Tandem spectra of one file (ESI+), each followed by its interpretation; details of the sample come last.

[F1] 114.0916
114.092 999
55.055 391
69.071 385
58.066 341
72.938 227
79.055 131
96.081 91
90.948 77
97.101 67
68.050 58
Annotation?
Likely formula C6H11NO ([M+H]+, ion C6H12NO+). Estimated probability 0.79. The spectrum may be mixed. Observed at 8.0 min. Energy setting: 40.
Chance of each structure for C6H11NO [M+H]+: Caprolactam, OC1=NCCCCC1 (0.35); not listed (0.65)
Peaks: 55.055 C4H7+ (C2H5NO lost); 58.066 C3H8N+ (C3H4O lost); 68.050 C4H6N+ (C2H6O lost); 69.071 C5H9+ (CH3NO lost); 79.055 C6H7+ (H2O + NH3 lost); 96.081 C6H10N+ (H2O lost); 114.092 precursor

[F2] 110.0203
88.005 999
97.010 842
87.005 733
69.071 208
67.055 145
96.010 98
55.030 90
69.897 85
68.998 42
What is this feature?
No confident formula. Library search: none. Observed at 8.0 min. Energy setting: 40.

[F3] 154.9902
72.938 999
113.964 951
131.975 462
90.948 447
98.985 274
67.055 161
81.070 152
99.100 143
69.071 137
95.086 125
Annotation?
No confident formula. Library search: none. Observed at 8.0 min. Energy setting: 40.

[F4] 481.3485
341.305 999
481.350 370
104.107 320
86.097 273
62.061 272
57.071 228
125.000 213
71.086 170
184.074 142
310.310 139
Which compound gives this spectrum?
Likely formula C24H50NO6P ([M+H]+, ion C24H51NO6P+). Class: Glycerophospholipids. The selected precursor is its M+1 isotope peak. Estimated probability 0.87. Observed at 8.1 min. Energy setting: 40.

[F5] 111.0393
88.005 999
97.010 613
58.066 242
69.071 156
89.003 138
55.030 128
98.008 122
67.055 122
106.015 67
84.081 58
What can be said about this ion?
No confident formula. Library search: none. The spectrum may be mixed. Observed at 8.1 min. Energy setting: 40.

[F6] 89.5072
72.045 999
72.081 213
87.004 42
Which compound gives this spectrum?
No confident formula. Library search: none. The spectrum may be mixed. Observed at 8.1 min. Energy setting: 40.

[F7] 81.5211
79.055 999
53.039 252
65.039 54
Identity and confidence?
No confident formula. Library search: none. The spectrum may be mixed. Observed at 8.1 min. Energy setting: 40.

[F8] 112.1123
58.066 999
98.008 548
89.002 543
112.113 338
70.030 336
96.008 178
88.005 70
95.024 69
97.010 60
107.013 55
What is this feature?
Ion formula probably C7H14N+. This scan alone may not settle the call. Much of the strong signal is not assigned to this ion. The spectrum may be mixed. Observed at 8.1 min. Energy setting: 40.

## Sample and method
Species: Mus musculus
MS platform: ABI Sciex 5600 TripleTOF
Preparation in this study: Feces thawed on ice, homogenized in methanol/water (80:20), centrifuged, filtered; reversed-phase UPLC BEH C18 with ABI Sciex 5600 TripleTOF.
Material: Feces
Treatment: ovariectomy plus saline injection
Sample: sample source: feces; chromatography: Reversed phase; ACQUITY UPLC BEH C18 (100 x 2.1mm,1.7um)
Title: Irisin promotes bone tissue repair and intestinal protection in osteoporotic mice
